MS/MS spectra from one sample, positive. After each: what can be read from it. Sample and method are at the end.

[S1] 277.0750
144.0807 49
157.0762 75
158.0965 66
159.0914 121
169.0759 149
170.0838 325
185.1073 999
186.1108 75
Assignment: Reads as calcium adduct ion (CaC14H13N4+). RT 33.6 min.

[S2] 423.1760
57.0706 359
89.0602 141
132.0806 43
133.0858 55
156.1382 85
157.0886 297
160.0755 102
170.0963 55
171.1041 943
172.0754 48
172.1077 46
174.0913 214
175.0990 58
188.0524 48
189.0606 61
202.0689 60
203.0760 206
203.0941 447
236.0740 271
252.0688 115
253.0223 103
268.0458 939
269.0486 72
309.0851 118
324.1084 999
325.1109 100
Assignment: Fragments with one fitting formula: 89.0602 C4H9O2+, 57.0706 C4H9+. RT 36.1 min.

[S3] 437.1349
188.0527 114 C11H10NS+
202.0685 328 C12H12NS+
203.0763 999
204.0796 48
219.0717 53
235.0662 105
Assignment: C24H25N2O2S2+; most likely C24H24N2O2S2 as [M+H]+. No structure assigned. RT 42.2 min.
Possible structures for C24H24N2O2S2 [M+H]+ (probability): CN(C)c1cccc2c(SS(=O)(=O)c3cccc4c(N(C)C)cccc34)cccc12 (in silico): 15%; not listed: 85%

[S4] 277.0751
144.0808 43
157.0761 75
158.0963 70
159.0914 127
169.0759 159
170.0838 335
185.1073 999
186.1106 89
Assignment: Reads as calcium adduct ion (CaC14H13N4+). RT 30.8 min.

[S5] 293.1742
57.0706 43 C4H9+
149.0233 999 C8H5O3+
150.0268 57
171.1042 262
174.0913 69
203.0938 112
236.0737 77
Assignment: C17H25O4+; most likely C17H24O4 as [M+H]+. No structure assigned. Likely class: Benzene and substituted derivatives. This scan alone may not settle the call. RT 33.7 min.
Possible structures for C17H24O4 [M+H]+ (probability): 4-O-(2-ethylhexyl) 1-O-methyl benzene-1,4-dicarboxylate, CCCCC(CC)COC(=O)c1ccc(C(=O)OC)cc1: 38%; 1-O-methyl 4-O-octyl benzene-1,4-dicarboxylate, CCCCCCCCOC(=O)c1ccc(C(=O)OC)cc1: 16%; not listed: 46%

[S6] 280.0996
149.0233 184 C8H5O3+
169.0759 67
170.0838 125
171.0863 44
185.1075 301
186.1110 98
187.1135 61
237.0451 276
252.0687 999 C12H14NO3S+
253.0716 82
265.0768 65
280.0994 253 precursor
Assignment: Tentatively ethyl 5-(dimethylamino)naphthalene-1-sulfonate, CCOS(=O)(=O)c1cccc2c(N(C)C)cccc12 (C14H17NO3S, [M+H]+). RT 43.5 min.
Possible structures for C14H17NO3S [M+H]+ (probability): ethyl 5-(dimethylamino)naphthalene-1-sulfonate, CCOS(=O)(=O)c1cccc2c(N(C)C)cccc12: 62%; not listed: 38%

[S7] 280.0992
170.0833 43 C8H12NO3+
185.1072 160
186.1108 61
237.0453 291
252.0687 999 C12H14NO3S+
253.0719 81
265.0764 85
280.0995 267 precursor
Assignment: Tentatively ethyl 5-(dimethylamino)naphthalene-1-sulfonate, CCOS(=O)(=O)c1cccc2c(N(C)C)cccc12 (C14H17NO3S, [M+H]+). Likely class: Naphthalenes. RT 41.5 min.
Possible structures for C14H17NO3S [M+H]+ (probability): ethyl 5-(dimethylamino)naphthalene-1-sulfonate, CCOS(=O)(=O)c1cccc2c(N(C)C)cccc12: 65%; not listed: 35%

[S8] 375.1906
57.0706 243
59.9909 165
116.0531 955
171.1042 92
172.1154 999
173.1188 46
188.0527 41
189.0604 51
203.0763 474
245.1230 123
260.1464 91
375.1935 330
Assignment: Candidate ion formulas, none certain: C24H27N2S+ (96% of fragment height). Fragments with one fitting formula: 57.0706 C4H9+. RT 40.4 min.

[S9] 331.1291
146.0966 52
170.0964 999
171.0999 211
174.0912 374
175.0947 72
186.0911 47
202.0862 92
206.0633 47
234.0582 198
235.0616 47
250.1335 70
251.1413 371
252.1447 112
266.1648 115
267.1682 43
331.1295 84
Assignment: C17H20N3O2S+; most likely C17H19N3O2S as [M+H]+. No structure assigned. Likely class: Naphthalenes. What was isolated is the M+1 isotope of that ion. RT 26.3 min.

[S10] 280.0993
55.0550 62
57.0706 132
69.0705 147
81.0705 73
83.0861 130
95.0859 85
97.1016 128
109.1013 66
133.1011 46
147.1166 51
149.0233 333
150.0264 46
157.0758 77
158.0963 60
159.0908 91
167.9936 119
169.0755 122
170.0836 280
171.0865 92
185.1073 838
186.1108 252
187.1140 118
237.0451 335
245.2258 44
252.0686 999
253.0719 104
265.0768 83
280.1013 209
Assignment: Mass differences fit C2H4 to 252.0686. Fragments with one fitting formula: 97.1016 C7H13+, 83.0861 C6H11+, 81.0705 C6H9+, 69.0705 C5H9+, 57.0706 C4H9+, 55.0550 C4H7+. RT 31.2 min.

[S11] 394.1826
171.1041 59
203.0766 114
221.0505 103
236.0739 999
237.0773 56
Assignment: Candidate ion formulas, none certain: C24H28NO2S+ (100% of fragment height). RT 34.2 min.

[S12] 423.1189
132.0810 51 C9H10N+
160.0756 103 C10H10NO+
170.0962 65 C12H12N+
171.1042 808
172.1074 49
174.0913 219
175.0990 57
188.0529 930 C11H10NS+
189.0606 999
190.0642 52
202.0686 115 C12H12NS+
203.0760 236
203.0941 475
219.0713 75
235.0666 55
236.0739 219
Assignment: C23H23N2O2S2+; most likely C23H22N2O2S2 as [M+H]+. No structure assigned. RT 33.9 min.

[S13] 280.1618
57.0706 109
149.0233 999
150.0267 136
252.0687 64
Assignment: C16H23O4+; most likely C16H22O4 as [M+H]+. No structure assigned. Likely class: Benzene and substituted derivatives. What was isolated is the M+1 isotope of that ion. RT 31.5 min.

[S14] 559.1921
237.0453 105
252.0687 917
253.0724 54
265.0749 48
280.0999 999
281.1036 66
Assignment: Best ion formula, uncertain: C28H35N2O6S2+. Likely class: Naphthalenes. RT 26.0 min.

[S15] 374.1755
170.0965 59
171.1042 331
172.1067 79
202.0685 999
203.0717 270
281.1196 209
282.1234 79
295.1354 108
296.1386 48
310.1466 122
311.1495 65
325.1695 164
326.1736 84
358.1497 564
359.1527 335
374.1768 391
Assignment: Candidate ion formulas, none certain: C21H25FNO4+ (89% of fragment height). RT 41.2 min.

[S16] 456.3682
57.0706 61 C4H9+
59.9910 39 CH2NS+
69.0705 15 C5H9+
83.0862 14 C6H11+
116.0531 219 C5H10NS+
171.1041 15
172.1154 314 C9H18NS+
173.1191 14
202.0689 16
203.0755 13
206.1030 131 C9H20NS2+
236.0737 41
456.3692 999 precursor
Assignment: Best ion formula, uncertain: C27H54NS2+. RT 39.0 min.
Possible structures for C27H53NS2 [M+H]+ (probability): CCCCCCCCC=CCCCCCCCCSC(=S)N(CCCC)CCCC (in silico): 15%; not listed: 85%

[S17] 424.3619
57.0706 294 C4H9+
71.0862 250 C5H11+
73.0654 48 C4H9O+
85.1017 195 C6H13+
89.0602 999
133.0859 329
171.1043 147
172.1075 55
177.1120 47
188.0527 85
203.0763 544
204.0795 49
269.0490 53
325.1114 48
Assignment: [M+NH4]+ of C22H46O6; probably Laureth-5, CCCCCCCCCCCCOCCOCCOCCOCCOCCO or a near isomer. Likely class: Organooxygen compounds. RT 36.0 min.
Possible structures for C22H46O6 [M+NH4]+ (probability): Laureth-5, CCCCCCCCCCCCOCCOCCOCCOCCOCCO: 14%; CCCCCCCCC(C)CCOCCOCCOCCOCCOCCO: 3%; not listed: 83%

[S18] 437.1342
171.1041 49
188.0527 121 C11H10NS+
202.0684 294 C12H12NS+
203.0763 999
204.0794 48
219.0711 43
235.0662 84
Assignment: C24H25N2O2S2+; most likely C24H24N2O2S2 as [M+H]+. No structure assigned. RT 41.0 min.
Possible structures for C24H24N2O2S2 [M+H]+ (probability): CN(C)c1cccc2c(SS(=O)(=O)c3cccc4c(N(C)C)cccc34)cccc12 (in silico): 15%; not listed: 85%

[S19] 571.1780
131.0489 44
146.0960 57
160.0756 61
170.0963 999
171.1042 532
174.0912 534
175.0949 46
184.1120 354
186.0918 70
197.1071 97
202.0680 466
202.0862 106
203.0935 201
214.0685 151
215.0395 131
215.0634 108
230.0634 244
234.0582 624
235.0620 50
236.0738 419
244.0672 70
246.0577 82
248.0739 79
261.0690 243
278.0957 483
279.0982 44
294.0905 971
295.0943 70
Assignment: Candidate ion formulas, none certain: C24H31N2O14+ (100% of fragment height). RT 25.8 min.

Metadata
Source given for the study: environmental samples
Method: carbonyl derivatization
Project: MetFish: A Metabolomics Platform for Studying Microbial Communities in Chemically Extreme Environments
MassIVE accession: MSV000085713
